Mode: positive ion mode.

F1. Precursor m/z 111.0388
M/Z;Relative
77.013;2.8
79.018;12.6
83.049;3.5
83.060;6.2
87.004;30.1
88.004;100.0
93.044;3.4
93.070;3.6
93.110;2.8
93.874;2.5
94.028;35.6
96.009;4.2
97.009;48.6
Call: Unknown. RT 4.7 min.

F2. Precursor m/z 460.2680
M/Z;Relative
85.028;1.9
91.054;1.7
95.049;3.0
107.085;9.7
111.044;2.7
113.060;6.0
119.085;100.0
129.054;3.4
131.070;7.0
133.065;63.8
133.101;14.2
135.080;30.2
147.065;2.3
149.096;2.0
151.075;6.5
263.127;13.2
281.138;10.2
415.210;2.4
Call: Ion C26H38NO6+, likely [M+NH4]+ of C26H34O6; structure open. This scan alone may not settle the call. RT 4.7 min.
Peak formulas, by exact mass: 281.138 = C15H21O5+; 263.127 = C15H19O4+; 151.075 = C9H11O2+; 135.080 = C9H11O+; 133.101 = C10H13+; 133.065 = C9H9O+; 131.070 = C6H11O3+; 119.085 = C9H11+; 113.060 = C6H9O2+; 107.085 = C8H11+

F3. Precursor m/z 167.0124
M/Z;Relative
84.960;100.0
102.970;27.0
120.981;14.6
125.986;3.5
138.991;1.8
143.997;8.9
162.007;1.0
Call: Reads as inorganic or metal-containing ion. RT 4.7 min.

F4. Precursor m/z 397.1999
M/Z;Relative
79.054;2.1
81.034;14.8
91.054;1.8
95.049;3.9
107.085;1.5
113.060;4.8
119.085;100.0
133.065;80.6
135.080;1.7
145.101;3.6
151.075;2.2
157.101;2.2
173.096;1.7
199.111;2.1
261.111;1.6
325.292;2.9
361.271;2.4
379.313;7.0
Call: Ion formula C24H29O5+; adduct and structure open. This scan alone may not settle the call. RT 4.8 min.
Peak formulas, by exact mass: 133.065 = C9H9O+; 119.085 = C9H11+; 113.060 = C6H9O2+; 81.034 = C5H5O+

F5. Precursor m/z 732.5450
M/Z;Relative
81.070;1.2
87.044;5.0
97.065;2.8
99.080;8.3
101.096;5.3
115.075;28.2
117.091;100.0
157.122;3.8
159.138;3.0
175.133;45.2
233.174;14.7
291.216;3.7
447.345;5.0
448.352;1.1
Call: Likely PPG (12), CC(O)COC(C)COC(C)COC(C)COC(C)COC(C)COC(C)COC(C)COC(C)COC(C)COC(C)COC(C)CO (C36H74O13, [M+NH4]+). RT 4.8 min.
Peak formulas, by exact mass: 233.174 = C12H25O4+; 175.133 = C9H19O3+; 117.091 = C6H13O2+; 115.075 = C6H11O2+; 101.096 = C6H13O+; 99.080 = C6H11O+; 87.044 = C4H7O2+
Chance of each structure for C36H74O13 [M+NH4]+: PPG (12), CC(O)COC(C)COC(C)COC(C)COC(C)COC(C)COC(C)COC(C)COC(C)COC(C)COC(C)COC(C)CO, p=89%; other, p=11%

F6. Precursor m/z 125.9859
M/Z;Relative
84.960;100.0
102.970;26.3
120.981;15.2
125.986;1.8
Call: Likely calcium adduct ion: CaC3H4NO2+. RT 4.8 min.

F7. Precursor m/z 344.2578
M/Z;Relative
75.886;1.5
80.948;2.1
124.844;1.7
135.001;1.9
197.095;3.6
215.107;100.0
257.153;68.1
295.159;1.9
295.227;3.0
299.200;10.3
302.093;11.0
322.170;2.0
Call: Best ion formula, uncertain: C22H34NO2+. RT 4.9 min.
Peak formulas, by exact mass: 299.200 = C20H27O2+ (loss of C2H7N); 257.153 = C17H21O2+ (loss of C5H13N); 215.107 = C14H15O2+

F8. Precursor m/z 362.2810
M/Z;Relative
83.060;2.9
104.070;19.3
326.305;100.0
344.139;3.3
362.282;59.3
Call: Best ion formula, uncertain: C20H41ClNO2+. RT 5.0 min.
Peak formulas, by exact mass: 362.282 = C20H41ClNO2+ (precursor); 326.305 = C20H40NO2+ (loss of HCl); 104.070 = C4H10NO2+
Chance of each structure for C20H40ClNO2 [M+H]+: 8-[3-chloropropyl(nonyl)amino]octanoic acid, CCCCCCCCCN(CCCCl)CCCCCCCC(=O)O, p=11%; other, p=89%

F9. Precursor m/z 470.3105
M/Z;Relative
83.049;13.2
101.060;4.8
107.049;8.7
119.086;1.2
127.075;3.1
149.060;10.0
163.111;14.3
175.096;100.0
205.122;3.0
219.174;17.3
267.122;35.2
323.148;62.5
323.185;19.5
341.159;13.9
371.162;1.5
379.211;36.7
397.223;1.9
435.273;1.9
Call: Ion C25H44NO7+, likely [M+NH4]+ of C25H40O7; structure open. RT 5.0 min.
Peak formulas, by exact mass: 341.159 = C17H25O7+; 323.185 = C18H27O5+; 267.122 = C14H19O5+; 219.174 = C15H23O+; 175.096 = C8H15O4+; 163.111 = C11H15O+; 149.060 = C9H9O2+; 107.049 = C7H7O+; 101.060 = C5H9O2+; 83.049 = C5H7O+
Chance of each structure for C25H40O7 [M+NH4]+: CCC(=O)OCC(CO)(CO)COC(=O)CCc1cc(C(C)(C)C)c(O)c(C(C)(C)C)c1 (in silico), p=20%; other, p=80%

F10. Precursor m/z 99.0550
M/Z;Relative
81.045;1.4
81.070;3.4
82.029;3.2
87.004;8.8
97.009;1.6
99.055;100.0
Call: Ion C4H7N2O+, likely [M+H]+ of C4H6N2O; structure open. RT 5.0 min.

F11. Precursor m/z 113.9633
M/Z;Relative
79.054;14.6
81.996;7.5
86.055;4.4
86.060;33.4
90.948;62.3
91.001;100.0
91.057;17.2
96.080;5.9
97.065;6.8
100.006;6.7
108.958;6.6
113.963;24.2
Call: Unknown. RT 5.0 min.

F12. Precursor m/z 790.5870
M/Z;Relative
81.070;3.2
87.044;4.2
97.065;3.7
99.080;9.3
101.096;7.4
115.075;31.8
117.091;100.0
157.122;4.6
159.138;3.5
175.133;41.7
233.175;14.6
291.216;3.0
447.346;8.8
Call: Likely CC(O)COC(C)COC(C)COC(C)COC(C)COC(C)COC(C)COC(C)COC(C)COC(C)COC(C)COC(C)COC(C)CO (C39H80O14, [M+NH4]+). Likely class: Organooxygen compounds. RT 5.1 min.
Peak formulas, by exact mass: 233.175 = C12H25O4+; 175.133 = C9H19O3+; 157.122 = C9H17O2+; 117.091 = C6H13O2+; 115.075 = C6H11O2+; 101.096 = C6H13O+; 99.080 = C6H11O+; 87.044 = C4H7O2+
Chance of each structure for C39H80O14 [M+NH4]+: CC(O)COC(C)COC(C)COC(C)COC(C)COC(C)COC(C)COC(C)COC(C)COC(C)COC(C)COC(C)COC(C)CO, p=76%; other, p=24%

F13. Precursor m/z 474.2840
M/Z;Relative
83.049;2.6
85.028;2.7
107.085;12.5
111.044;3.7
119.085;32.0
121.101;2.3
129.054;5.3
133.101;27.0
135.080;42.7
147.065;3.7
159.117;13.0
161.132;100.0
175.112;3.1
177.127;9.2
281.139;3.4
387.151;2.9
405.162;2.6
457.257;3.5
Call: Ion C27H40NO6+, likely [M+NH4]+ of C27H36O6; structure open. RT 5.1 min.
Peak formulas, by exact mass: 177.127 = C12H17O+; 161.132 = C12H17+; 159.117 = C12H15+; 135.080 = C9H11O+; 133.101 = C10H13+; 129.054 = C6H9O3+; 119.085 = C9H11+; 107.085 = C8H11+

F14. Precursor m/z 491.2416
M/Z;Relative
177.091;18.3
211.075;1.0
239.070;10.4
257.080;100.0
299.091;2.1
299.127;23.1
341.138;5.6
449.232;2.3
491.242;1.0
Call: Ion C30H35O6+, likely [M+H]+ of C30H34O6; structure open. RT 5.1 min.
Peak formulas, by exact mass: 491.242 = C30H35O6+ (precursor); 341.138 = C20H21O5+; 299.127 = C18H19O4+; 257.080 = C15H13O4+; 239.070 = C15H11O3+; 177.091 = C11H13O2+

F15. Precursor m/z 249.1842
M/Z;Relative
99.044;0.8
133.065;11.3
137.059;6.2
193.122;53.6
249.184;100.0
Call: Tentatively 3',5'-Bis(tert-butyl)-4'-hydroxyacetophenone, CC(=O)c1cc(C(C)(C)C)c(O)c(C(C)(C)C)c1 (C16H24O2, [M+H]+). RT 5.2 min.
Peak formulas, by exact mass: 249.184 = C16H25O2+ (precursor); 193.122 = C12H17O2+ (loss of C4H8); 137.059 = C8H9O2+; 133.065 = C9H9O+
Chance of each structure for C16H24O2 [M+H]+: 3',5'-Bis(tert-butyl)-4'-hydroxyacetophenone, CC(=O)c1cc(C(C)(C)C)c(O)c(C(C)(C)C)c1, p=59%; 2,5-bis(3-methylbutyl)cyclohexa-2,5-diene-1,4-dione, CC(C)CCC1=CC(=O)C(CCC(C)C)=CC1=O, p=5%; 1-(3,5-dibutyl-4-hydroxyphenyl)ethanone, CCCCc1cc(C(C)=O)cc(CCCC)c1O, p=3%; other, p=33%

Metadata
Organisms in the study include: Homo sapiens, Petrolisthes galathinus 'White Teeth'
Instrument: Q Exactive
Study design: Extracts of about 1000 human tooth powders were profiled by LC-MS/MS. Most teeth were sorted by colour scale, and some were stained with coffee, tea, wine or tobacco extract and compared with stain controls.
This injection: extract: methanol-water (1:1); method: C18 reverse phase, ESI positive, Q Exactive
Study: phase2 1000 teeth
